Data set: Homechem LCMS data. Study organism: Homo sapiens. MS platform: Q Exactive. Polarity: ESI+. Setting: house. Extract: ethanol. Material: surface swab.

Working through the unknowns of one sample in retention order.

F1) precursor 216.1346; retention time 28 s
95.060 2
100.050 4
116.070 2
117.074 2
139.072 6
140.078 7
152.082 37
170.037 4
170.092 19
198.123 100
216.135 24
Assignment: Ion formula probably C9H18N3O3+. This scan alone may not settle the call.
Peaks:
  m/z 100.050 C3H6N3O+
  m/z 152.082 C7H10N3O+ (C2H8O2 lost)
  m/z 170.092 C7H12N3O2+ (C2H6O lost)
  m/z 198.123 C9H16N3O2+ (H2O lost)
  m/z 216.135 C9H18N3O3+ precursor

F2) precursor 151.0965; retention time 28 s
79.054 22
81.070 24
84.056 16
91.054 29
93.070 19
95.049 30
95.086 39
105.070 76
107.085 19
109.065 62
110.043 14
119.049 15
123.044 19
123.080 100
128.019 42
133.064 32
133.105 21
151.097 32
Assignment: Ion formula probably C6H15O4+.

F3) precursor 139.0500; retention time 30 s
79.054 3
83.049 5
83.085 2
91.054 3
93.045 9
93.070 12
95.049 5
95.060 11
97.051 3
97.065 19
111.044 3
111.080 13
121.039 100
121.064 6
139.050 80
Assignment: [M+H]+ of C6H6N2O2; best candidate, uncertain: Urocanic acid, O=C(O)C=Cc1cnc[nH]1.
Ranked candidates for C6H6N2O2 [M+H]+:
  Urocanic acid, O=C(O)C=Cc1cnc[nH]1 (0.65)
  other (0.35)
Peaks:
  m/z 83.049 C5H7O+ (CN2O lost)
  m/z 93.045 C5H5N2+ (CH2O2 lost)
  m/z 95.060 C5H7N2+ (CO2 lost)
  m/z 121.039 C6H5N2O+ (H2O lost)
  m/z 139.050 C6H7N2O2+ precursor

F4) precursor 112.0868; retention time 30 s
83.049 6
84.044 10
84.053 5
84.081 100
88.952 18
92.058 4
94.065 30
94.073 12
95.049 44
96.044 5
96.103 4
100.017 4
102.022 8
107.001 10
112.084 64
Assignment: C5H10N3+; most likely C5H9N3 as [M+H]+. No structure assigned.

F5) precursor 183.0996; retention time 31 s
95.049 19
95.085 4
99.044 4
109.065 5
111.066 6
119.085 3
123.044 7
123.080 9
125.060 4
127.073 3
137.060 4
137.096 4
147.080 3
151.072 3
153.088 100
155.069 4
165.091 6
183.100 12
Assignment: C10H15O3+; most likely C10H14O3 as [M+H]+. No structure assigned.

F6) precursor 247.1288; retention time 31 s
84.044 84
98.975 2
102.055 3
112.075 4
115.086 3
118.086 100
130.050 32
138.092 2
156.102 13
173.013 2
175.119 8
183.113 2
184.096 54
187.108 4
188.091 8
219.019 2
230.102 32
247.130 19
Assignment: Likely gamma-glutamylvaline, CC(C)C(NC(=O)CCC(N)C(=O)O)C(=O)O (C10H18N2O5, [M+H]+). Likely class: Carboxylic acids and derivatives.
Ranked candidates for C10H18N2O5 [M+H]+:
  gamma-glutamylvaline, CC(C)C(NC(=O)CCC(N)C(=O)O)C(=O)O (0.71)
  2-amino-5-[[(1S)-1-carboxybutyl]amino]-5-oxopentanoic acid, CCCC(NC(=O)CCC(N)C(=O)O)C(=O)O (0.08)
  other (0.21)
Peaks:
  m/z 84.044 C4H6NO+
  m/z 118.086 C5H12NO2+ (*NC(C(=O)O)C(C)C)
  m/z 130.050 C5H8NO3+ (*C(=O)CCC(N)C(=O)O)
  m/z 156.102 C8H14NO2+ (C2H5NO3 lost)
  m/z 184.096 C9H14NO3+ (CH5NO2 lost)
  m/z 188.091 C8H14NO4+ (C2H5NO lost)
  m/z 230.102 C10H16NO5+ (NH3 lost)
  m/z 247.130 C10H19N2O5+ precursor

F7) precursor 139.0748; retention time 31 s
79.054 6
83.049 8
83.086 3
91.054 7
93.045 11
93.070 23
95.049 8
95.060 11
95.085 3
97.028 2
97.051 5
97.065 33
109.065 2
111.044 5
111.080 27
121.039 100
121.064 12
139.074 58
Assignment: Ion formula C8H11O2+; adduct and structure open.

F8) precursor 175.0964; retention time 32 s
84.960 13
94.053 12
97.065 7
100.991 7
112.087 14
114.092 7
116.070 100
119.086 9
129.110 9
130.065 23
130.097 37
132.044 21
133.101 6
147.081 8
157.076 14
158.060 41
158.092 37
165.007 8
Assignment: Ion formula probably C8H15O4+. This scan alone may not settle the call.

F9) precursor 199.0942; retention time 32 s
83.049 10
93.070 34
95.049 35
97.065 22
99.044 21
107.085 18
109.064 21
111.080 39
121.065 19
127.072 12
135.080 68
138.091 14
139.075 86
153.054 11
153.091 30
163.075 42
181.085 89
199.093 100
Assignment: Ion formula probably C6H11N6O2+. This scan alone may not settle the call.

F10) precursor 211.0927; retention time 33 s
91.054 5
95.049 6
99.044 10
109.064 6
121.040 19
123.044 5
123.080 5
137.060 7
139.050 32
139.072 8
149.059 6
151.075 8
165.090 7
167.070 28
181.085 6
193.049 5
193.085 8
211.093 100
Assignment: Ion formula probably C9H16NaO4+. This scan alone may not settle the call.

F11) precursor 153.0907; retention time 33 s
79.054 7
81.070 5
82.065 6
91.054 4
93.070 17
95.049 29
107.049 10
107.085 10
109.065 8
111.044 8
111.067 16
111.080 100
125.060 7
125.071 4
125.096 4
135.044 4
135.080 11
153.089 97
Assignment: Neutral losses: C2H2O to 111.080, C2H4O2 to 93.070. Ranked ion formulas (unconfirmed): C9H13O2+ 0.87. If C9H13O2+: assigned ions: 125.060 C7H9O2+, 111.080 C7H11O+, 111.044 C6H7O2+, 109.065 C7H9O+, 107.085 C8H11+, 107.049 C7H7O+, 95.049 C6H7O+, 93.070 C7H9+, 91.054 C7H7+, 81.070 C6H9+, 79.054 C6H7+. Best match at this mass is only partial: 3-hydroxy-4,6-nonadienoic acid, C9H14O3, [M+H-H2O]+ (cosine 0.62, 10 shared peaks).

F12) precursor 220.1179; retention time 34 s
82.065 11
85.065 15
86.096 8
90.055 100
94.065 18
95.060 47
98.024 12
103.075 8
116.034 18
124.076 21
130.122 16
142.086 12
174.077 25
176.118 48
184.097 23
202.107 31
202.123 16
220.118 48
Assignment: Likely pantothenic acid, CC(C)(CO)C(O)C(=O)NCCC(=O)O (C9H17NO5, [M+H]+).
Ranked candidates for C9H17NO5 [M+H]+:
  pantothenic acid, CC(C)(CO)C(O)C(=O)NCCC(=O)O (0.89)
  other (0.11)
Peaks:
  m/z 82.065 C5H8N+
  m/z 85.065 C5H9O+
  m/z 86.096 C5H12N+
  m/z 90.055 C3H8NO2+
  m/z 94.065 C6H8N+
  m/z 98.024 C4H4NO2+
  m/z 103.075 C5H11O2+ (*C(O)C(C)(C)CO)
  m/z 116.034 C4H6NO3+ (*C(=O)NCCC(=O)O)
  m/z 124.076 C7H10NO+ (C2H8O4 lost)
  m/z 130.122 C7H16NO+ (C2H2O4 lost)
  m/z 142.086 C7H12NO2+ (C2H6O3 lost)
  m/z 174.077 C7H12NO4+ (C2H6O lost)
  m/z 184.097 C9H14NO3+ (2 H2O lost)
  m/z 202.107 C9H16NO4+ (H2O lost)
  m/z 220.118 C9H18NO5+ precursor

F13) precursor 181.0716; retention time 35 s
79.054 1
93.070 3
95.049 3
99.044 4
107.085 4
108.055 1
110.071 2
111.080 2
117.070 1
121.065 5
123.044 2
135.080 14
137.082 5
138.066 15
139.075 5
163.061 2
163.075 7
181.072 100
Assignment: C7H9N4O2+; most likely C7H8N4O2 as [M+H]+. No structure assigned.

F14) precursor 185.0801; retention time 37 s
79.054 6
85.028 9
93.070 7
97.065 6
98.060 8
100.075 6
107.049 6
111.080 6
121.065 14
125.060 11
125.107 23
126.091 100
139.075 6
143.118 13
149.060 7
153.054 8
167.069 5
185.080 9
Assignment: Ion formula C9H13O4+; adduct and structure open. Some main peaks are unassigned, so the spectrum may be mixed.

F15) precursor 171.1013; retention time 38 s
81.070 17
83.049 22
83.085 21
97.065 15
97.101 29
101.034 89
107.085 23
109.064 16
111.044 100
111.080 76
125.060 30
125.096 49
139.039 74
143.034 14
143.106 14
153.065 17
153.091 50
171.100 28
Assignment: C9H15O3+; most likely C9H14O3 as [M+H]+. No structure assigned.
Ranked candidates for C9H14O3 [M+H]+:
  4-hydroxybut-2-enyl 2-methylbut-2-enoate, CC=C(C)C(=O)OCC=CCO (0.16)
  4-hydroxybut-2-enyl 3-methylbut-2-enoate, CC(C)=CC(=O)OCC=CCO (0.06)
  other (0.78)
Peaks:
  m/z 81.070 C6H9+ (C3H6O3 lost)
  m/z 83.049 C5H7O+ (C4H8O2 lost)
  m/z 83.085 C6H11+ (C3H4O3 lost)
  m/z 97.065 C6H9O+ (C3H6O2 lost)
  m/z 97.101 C7H13+ (C2H2O3 lost)
  m/z 107.085 C8H11+ (CH2O2 + H2O lost)
  m/z 109.064 C7H9O+ (C2H6O2 lost)
  m/z 111.044 C6H7O2+ (C3H8O lost)
  m/z 111.080 C7H11O+ (C2H4O2 lost)
  m/z 125.060 C7H9O2+ (C2H6O lost)
  m/z 143.106 C8H15O2+ (CO lost)
  m/z 153.091 C9H13O2+ (H2O lost)
  m/z 171.100 C9H15O3+ precursor

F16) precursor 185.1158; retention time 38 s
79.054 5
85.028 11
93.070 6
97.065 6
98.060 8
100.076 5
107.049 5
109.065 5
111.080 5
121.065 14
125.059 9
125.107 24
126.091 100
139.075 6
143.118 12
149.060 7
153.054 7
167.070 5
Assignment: Low-mass fragments fit 143.118 C7H15N2O+, 126.091 C7H12NO+, 125.059 C7H9O2+, 111.080 C7H11O+, 97.065 C6H9O+, 93.070 C7H9+, 85.028 C4H5O2+. No confident formula. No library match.

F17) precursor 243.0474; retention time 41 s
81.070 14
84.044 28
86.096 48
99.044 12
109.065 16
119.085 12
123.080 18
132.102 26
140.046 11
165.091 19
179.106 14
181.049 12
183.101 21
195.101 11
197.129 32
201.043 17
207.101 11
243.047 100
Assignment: Low-mass fragments fit 99.044 C5H7O2+, 84.044 C4H6NO+. No confident formula. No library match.

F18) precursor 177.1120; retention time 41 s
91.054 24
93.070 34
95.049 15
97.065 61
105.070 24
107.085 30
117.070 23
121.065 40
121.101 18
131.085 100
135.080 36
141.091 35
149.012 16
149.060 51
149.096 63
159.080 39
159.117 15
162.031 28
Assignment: C8H17O4+; most likely C8H16O4 as [M+H]+. No structure assigned.

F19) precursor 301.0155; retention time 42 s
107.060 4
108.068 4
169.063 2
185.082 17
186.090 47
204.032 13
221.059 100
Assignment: Neutral losses: SO3 to 221.059. Ranked ion formulas (unconfirmed): C10H10ClN4O3S+ 0.36. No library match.

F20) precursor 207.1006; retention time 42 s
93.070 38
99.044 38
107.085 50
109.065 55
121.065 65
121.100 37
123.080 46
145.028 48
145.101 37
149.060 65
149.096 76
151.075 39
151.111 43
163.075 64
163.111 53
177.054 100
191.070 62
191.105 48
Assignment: Ion formula probably C12H15O3+.
Peaks:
  m/z 93.070 C7H9+
  m/z 99.044 C5H7O2+
  m/z 107.085 C8H11+
  m/z 109.065 C7H9O+ (C5H6O2 lost)
  m/z 121.065 C8H9O+ (C4H6O2 lost)
  m/z 121.100 C9H13+ (C3H2O3 lost)
  m/z 123.080 C8H11O+ (C4H4O2 lost)
  m/z 145.028 C9H5O2+ (C3H10O lost)
  m/z 145.101 C11H13+ (CH2O3 lost)
  m/z 149.060 C9H9O2+ (C3H6O lost)
  m/z 149.096 C10H13O+ (C2H2O2 lost)
  m/z 151.075 C9H11O2+ (C3H4O lost)
  m/z 151.111 C10H15O+ (C2O2 lost)
  m/z 163.075 C10H11O2+ (C2H4O lost)
  m/z 163.111 C11H15O+ (CO2 lost)
  m/z 177.054 C10H9O3+ (C2H6 lost)
  m/z 191.070 C11H11O3+ (CH4 lost)

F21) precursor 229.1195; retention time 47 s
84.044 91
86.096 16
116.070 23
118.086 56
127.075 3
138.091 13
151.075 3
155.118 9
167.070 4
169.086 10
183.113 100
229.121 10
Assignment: Tentatively Pyroglutamylvaline, CC(C)C(NC(=O)C1CCC(=O)N1)C(=O)O or a related isomer (C10H16N2O4, [M+H]+). Likely class: Carboxylic acids and derivatives.
Ranked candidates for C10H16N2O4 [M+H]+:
  Pyroglutamylvaline, CC(C)C(NC(=O)C1CCC(=O)N1)C(=O)O (0.61)
  3-(3,6-dioxo-5-propan-2-ylpiperazin-2-yl)propanoic acid, CC(C)C1NC(=O)C(CCC(=O)O)NC1=O (0.04)
  other (0.35)
Peaks:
  m/z 84.044 C4H6NO+
  m/z 86.096 C5H12N+
  m/z 116.070 C5H10NO2+
  m/z 118.086 C5H12NO2+
  m/z 138.091 C8H12NO+ (C2H5NO3 lost)
  m/z 155.118 C8H15N2O+ (C2H2O3 lost)
  m/z 167.070 C9H11O3+ (CH6N2O lost)
  m/z 169.086 C9H13O3+ (CH4N2O lost)
  m/z 183.113 C9H15N2O2+ (CH2O2 lost)

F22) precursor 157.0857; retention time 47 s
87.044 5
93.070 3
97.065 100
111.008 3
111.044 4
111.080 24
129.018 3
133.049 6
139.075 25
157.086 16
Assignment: Ion formula C8H13O3+; adduct and structure open. This scan alone may not settle the call.
Peaks:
  m/z 87.044 C4H7O2+ (C4H6O lost)
  m/z 97.065 C6H9O+ (C2H4O2 lost)
  m/z 111.080 C7H11O+ (CH2O2 lost)
  m/z 139.075 C8H11O2+ (H2O lost)
  m/z 157.086 C8H13O3+ precursor

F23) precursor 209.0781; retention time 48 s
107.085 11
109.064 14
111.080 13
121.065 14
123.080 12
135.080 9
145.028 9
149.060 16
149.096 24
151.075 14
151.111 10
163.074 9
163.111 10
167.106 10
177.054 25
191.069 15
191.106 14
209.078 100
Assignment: C9H14NaO4+; most likely C9H14O4 as [M+Na]+. No structure assigned. This ion alone may not settle the call.
Peaks:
  m/z 107.085 C8H11+
  m/z 109.064 C7H9O+
  m/z 111.080 C7H11O+ (C2H3NaO3 lost)
  m/z 121.065 C8H9O+ (CH5NaO3 lost)
  m/z 123.080 C8H11O+ (CH3NaO3 lost)
  m/z 149.060 C9H9O2+ (H5NaO2 lost)
  m/z 151.075 C9H11O2+ (H3NaO2 lost)
  m/z 209.078 C9H14NaO4+ precursor

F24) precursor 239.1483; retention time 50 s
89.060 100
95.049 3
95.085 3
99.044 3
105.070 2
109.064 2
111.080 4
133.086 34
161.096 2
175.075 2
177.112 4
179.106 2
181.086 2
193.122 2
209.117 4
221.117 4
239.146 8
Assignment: Likely pentaethylene glycol, OCCOCCOCCOCCOCCO (C10H22O6, [M+H]+). Likely class: Organooxygen compounds.
Ranked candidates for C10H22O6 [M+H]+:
  pentaethylene glycol, OCCOCCOCCOCCOCCO (0.84)
  other (0.16)
Peaks:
  m/z 89.060 C4H9O2+ (*CCOCCO)
  m/z 111.080 C7H11O+
  m/z 133.086 C6H13O3+ (*CCOCCOCCO)
  m/z 177.112 C8H17O4+ (*CCOCCOCCOCCO)

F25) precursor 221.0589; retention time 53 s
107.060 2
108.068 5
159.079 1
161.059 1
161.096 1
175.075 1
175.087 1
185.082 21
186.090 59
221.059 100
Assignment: C10H10ClN4+; most likely C10H9ClN4 as [M+H]+. No structure assigned. This scan alone may not settle the call.
Ranked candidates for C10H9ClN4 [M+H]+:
  4-N-(6-chloropyridazin-3-yl)benzene-1,4-diamine, Nc1ccc(Nc2ccc(Cl)nn2)cc1 (0.23)
  4-N-(5-chloropyrimidin-2-yl)benzene-1,4-diamine, Nc1ccc(Nc2ncc(Cl)cn2)cc1 (0.03)
  Nc1ccc(Nc2nccc(Cl)n2)cc1 (in silico) (0.03)
  other (0.71)
Peaks:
  m/z 185.082 C10H9N4+ (HCl lost)
  m/z 186.090 C10H10N4+•
  m/z 221.059 C10H10ClN4+ precursor
